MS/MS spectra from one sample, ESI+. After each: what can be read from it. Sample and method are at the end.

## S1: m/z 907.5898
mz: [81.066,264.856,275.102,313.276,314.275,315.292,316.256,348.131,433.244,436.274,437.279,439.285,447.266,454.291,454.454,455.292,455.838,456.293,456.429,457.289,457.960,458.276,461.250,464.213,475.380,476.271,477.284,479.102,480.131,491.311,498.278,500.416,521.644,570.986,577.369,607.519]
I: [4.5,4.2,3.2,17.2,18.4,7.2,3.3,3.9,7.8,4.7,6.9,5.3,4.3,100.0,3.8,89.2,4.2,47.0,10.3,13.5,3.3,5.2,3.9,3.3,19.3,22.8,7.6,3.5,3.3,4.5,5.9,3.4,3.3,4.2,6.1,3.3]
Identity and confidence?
Best ion formula, uncertain: C42H89N2O14P2+. A better scan would help confirm this. Observed at 22.2 min.

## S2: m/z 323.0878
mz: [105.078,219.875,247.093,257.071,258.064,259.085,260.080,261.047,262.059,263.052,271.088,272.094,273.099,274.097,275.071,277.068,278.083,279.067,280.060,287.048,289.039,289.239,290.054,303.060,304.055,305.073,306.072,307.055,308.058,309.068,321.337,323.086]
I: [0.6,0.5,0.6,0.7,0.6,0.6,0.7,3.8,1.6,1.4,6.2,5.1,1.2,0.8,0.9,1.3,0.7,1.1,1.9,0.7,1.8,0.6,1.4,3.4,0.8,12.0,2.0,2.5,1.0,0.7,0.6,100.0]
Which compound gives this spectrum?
C18H15N2O2S+; most likely C18H14N2O2S as [M+H]+. No structure assigned. Observed at 22.2 min.
Peak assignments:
- 323.086 = C18H15N2O2S+ precursor
- 309.068 = C17H13N2O2S+ (CH2 lost)
- 307.055 = C17H11N2O2S+ (CH4 lost)
- 305.073 = C18H13N2OS+ (H2O lost)
- 263.052 = C17H11OS+ (CH4N2O lost)
- 261.047 = C16H9N2S+ (C2H6O2 lost)
- 259.085 = C17H11N2O+ (CH4OS lost)
- 257.071 = C17H9N2O+ (CH6OS lost)

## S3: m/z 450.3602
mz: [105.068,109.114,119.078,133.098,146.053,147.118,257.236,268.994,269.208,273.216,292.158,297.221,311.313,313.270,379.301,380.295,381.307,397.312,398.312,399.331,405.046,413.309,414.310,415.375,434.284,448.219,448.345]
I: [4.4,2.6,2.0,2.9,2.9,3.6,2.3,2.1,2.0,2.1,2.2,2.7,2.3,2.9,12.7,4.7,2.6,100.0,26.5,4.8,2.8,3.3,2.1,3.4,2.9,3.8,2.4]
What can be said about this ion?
Best ion formula, uncertain: C27H48NO4+. Observed at 22.4 min.
Chance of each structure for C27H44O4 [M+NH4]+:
- 3beta,7alpha-Dihydroxy-5-cholestenoate, CC(CCCC(C)C1CCC2C3C(O)C=C4CC(O)CCC4(C)C3CCC12C)C(=O)O (5%)
- 3alpha,12alpha-Dihydroxy-5beta-cholest-24-en-26-oic acid, CC(=CCCC(C)C1CCC2C3CCC4CC(O)CCC4(C)C3CC(O)C12C)C(=O)O (3%)
- C=CCC1C(O)C2C3CCC(C(C)CCC(=O)O)C3(C)CCC2C2(C)CCC(O)CC12 (3%)
- 3alpha,7beta-dihydroxy-5beta-cholest-24-en-26-oic acid, CC(=CCCC(C)C1CCC2C3C(O)CC4CC(O)CCC4(C)C3CCC12C)C(=O)O (3%)
- other (86%)
Peak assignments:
- 397.312 = C27H41O2+ (2 H2O + NH3 lost)
- 380.295 = C26H38NO+ (CH10O3 lost)
- 379.301 = C27H39O+ (H9NO3 lost)

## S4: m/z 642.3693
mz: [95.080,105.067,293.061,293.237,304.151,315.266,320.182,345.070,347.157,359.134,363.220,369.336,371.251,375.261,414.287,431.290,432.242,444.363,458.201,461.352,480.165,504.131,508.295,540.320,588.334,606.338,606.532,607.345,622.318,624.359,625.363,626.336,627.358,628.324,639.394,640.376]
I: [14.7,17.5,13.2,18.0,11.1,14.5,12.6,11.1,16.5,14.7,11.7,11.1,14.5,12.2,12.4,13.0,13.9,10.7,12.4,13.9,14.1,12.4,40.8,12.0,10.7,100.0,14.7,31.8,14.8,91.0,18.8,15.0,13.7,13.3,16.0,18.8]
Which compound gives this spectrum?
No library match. Formula candidates: C36H52NO9+ (score 0.48, explains 67%). Mass differences fit H2O to 624.359, 3 H2O to 588.334. Observed at 22.4 min.

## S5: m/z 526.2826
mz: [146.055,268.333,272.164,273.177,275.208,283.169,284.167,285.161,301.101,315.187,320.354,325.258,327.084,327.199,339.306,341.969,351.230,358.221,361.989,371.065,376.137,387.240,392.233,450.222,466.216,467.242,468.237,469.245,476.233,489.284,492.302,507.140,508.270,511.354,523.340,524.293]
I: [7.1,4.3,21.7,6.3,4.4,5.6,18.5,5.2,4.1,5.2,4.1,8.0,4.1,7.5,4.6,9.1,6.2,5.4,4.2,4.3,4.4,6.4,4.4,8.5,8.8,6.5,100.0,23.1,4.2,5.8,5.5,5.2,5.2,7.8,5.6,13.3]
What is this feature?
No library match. No confident formula. Observed at 22.5 min.

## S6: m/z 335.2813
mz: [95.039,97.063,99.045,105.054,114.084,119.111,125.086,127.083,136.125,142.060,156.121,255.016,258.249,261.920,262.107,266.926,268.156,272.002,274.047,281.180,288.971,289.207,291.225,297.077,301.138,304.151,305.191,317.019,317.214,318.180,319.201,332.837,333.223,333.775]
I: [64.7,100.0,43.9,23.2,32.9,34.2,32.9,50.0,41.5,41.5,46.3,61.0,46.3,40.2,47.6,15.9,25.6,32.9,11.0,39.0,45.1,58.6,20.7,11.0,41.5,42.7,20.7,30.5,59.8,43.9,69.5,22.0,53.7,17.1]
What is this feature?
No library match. No confident formula. Low-mass fragments fit 105.054 C4H9O3+. Observed at 22.5 min.

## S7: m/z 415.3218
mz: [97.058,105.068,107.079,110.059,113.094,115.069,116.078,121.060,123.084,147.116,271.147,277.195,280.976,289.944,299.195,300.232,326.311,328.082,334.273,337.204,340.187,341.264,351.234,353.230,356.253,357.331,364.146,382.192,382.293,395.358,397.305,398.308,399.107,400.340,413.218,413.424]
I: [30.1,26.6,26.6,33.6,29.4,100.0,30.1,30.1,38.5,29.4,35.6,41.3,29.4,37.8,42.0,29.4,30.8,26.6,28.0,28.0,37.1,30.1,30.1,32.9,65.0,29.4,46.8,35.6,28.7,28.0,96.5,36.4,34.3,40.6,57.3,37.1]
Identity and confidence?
Best ion formula, uncertain: C27H43O3+. Much of the strong signal is not assigned to this ion. Observed at 22.6 min.

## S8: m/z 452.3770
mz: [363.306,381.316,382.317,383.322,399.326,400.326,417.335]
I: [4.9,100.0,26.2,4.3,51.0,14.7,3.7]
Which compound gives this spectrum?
Best ion formula, uncertain: C27H50NO4+. Observed at 22.6 min.
Chance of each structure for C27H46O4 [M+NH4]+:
- 7alpha,12alpha,24-trihydroxy-5beta-cholestan-3-one, CC(C)C(O)CCC(C)C1CCC2C3C(O)CC4CC(=O)CCC4(C)C3CC(O)C12C (4%)
- 5alpha-Cholest-25-ene-3alpha,7alpha,12alpha,26-tetrol, CC(=CO)CCCC(C)C1CCC2C3C(O)CC4CC(O)CCC4(C)C3CC(O)C12C (4%)
- 3alpha,12alpha,25-Trihydroxy-5beta-cholestan-7-one, CC(CCCC(C)(C)O)C1CCC2C3C(=O)CC4CC(O)CCC4(C)C3CC(O)C12C (3%)
- other (89%)
Peak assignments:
- 400.326 = C26H42NO2+ (CH8O2 lost)
- 399.326 = C27H43O2+ (2 H2O + NH3 lost)
- 381.316 = C27H41O+ (H9NO3 lost)
- 363.306 = C27H39+ (H11NO4 lost)

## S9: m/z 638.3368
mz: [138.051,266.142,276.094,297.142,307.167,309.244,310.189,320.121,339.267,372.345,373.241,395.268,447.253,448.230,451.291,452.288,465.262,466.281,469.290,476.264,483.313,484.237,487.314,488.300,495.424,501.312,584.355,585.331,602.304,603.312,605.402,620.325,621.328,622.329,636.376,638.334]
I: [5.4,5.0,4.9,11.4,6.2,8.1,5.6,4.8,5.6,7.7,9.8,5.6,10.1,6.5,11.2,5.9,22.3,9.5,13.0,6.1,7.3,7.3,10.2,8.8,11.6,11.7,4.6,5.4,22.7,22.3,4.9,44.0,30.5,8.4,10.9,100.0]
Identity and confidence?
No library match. Formula candidates: C29H53NO12P+ (score 0.35, explains 87%); C34H49NNaO9+ (score 0.16, explains 87%); C31H53KNO10+ (score 0.11, explains 87%). Mass differences fit H2O to 620.325. Observed at 22.7 min.

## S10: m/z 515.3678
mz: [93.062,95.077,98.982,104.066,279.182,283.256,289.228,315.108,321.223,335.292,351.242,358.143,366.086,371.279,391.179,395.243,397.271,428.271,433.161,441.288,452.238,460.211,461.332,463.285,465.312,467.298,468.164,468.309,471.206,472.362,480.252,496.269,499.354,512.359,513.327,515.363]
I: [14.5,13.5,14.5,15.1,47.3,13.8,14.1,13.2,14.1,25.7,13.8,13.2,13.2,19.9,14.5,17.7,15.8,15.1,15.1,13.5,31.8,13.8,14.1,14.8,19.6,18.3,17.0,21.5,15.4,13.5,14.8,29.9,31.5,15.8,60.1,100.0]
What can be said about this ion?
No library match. No confident formula. Mass differences fit HNCO to 472.362, 3 H2O to 461.332. Observed at 22.7 min.

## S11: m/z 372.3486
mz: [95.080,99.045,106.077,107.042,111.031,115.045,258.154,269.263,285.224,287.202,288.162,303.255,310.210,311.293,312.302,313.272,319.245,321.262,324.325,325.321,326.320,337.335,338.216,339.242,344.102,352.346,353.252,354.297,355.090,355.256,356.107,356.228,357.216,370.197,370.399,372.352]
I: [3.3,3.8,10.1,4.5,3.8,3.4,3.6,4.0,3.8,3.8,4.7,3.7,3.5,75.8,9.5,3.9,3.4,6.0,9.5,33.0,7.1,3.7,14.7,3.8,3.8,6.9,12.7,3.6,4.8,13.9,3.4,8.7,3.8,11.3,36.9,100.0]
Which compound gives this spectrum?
Best ion formula, uncertain: C22H46NO3+. Observed at 22.7 min.

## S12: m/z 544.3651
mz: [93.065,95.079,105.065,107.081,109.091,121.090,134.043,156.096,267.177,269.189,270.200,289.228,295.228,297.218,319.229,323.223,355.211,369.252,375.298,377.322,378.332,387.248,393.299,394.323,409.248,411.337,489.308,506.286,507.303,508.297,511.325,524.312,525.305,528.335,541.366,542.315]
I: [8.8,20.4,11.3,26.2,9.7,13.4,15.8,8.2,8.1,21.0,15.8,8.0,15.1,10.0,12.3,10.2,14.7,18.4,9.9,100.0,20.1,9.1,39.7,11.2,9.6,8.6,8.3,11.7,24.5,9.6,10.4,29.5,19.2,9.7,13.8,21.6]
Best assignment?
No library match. No confident formula. Low-mass fragments fit 107.081 C3H11N2O2+, 105.065 C3H9N2O2+. Observed at 22.8 min.

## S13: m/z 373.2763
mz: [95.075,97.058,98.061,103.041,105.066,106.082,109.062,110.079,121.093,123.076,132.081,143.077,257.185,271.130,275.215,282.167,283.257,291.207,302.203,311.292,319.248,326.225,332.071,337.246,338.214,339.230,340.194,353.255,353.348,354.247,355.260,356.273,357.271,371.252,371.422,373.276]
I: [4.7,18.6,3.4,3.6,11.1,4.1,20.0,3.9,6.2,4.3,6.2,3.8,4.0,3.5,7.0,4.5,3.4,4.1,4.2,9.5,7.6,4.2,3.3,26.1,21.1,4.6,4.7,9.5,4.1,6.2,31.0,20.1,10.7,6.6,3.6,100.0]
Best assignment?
Best ion formula, uncertain: C24H37O3+. Observed at 22.9 min.

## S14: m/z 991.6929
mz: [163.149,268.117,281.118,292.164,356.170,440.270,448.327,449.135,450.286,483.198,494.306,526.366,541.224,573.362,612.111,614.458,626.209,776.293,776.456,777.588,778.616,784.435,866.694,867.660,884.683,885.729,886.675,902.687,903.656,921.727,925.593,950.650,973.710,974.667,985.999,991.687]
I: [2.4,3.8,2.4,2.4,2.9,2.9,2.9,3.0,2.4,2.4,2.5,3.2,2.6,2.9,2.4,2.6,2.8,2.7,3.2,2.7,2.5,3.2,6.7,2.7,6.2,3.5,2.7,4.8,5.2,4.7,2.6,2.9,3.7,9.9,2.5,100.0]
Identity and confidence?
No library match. No confident formula. Mass differences fit NH3 to 974.667. Low-mass fragments fit 163.149 C12H19+. Observed at 22.9 min.

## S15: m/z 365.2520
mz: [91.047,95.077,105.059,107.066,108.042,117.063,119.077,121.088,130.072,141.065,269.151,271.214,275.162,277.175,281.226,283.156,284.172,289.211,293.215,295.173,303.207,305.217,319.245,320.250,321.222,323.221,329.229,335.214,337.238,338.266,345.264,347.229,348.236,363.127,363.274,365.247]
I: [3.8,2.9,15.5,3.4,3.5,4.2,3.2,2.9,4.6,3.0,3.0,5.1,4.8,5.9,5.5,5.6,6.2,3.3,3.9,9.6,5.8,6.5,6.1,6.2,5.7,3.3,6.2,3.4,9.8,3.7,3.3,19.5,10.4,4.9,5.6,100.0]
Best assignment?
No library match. No confident formula. Mass differences fit 2 H2O to 329.229, CH2O2 to 319.245. Observed at 23.0 min.

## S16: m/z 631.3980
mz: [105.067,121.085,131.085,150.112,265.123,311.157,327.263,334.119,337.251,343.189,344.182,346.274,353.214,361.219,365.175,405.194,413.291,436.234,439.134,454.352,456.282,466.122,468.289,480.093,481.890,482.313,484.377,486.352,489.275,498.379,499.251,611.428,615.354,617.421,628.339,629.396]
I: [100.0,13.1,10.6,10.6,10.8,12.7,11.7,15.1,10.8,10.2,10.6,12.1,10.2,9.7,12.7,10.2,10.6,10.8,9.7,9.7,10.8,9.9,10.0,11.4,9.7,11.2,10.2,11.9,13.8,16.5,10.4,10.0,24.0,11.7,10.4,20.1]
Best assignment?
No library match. No confident formula. Low-mass fragments fit 150.112 C6H16NO3+, 121.085 C5H13O3+. Observed at 23.0 min.

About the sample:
Listed for the study as a whole: Salinispora, Pseudomonas stutzeri, Pseudomonas plecoglossicida, Bacillus velezensis
MS platform: micrOTOF-Q II
Preparation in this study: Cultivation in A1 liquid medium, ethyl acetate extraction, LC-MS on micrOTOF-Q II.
Sample: material: culture extract; medium: A1 liquid medium; extract: ethyl acetate
Data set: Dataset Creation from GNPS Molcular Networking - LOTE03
Tags: Marine, Bacteria
Accession: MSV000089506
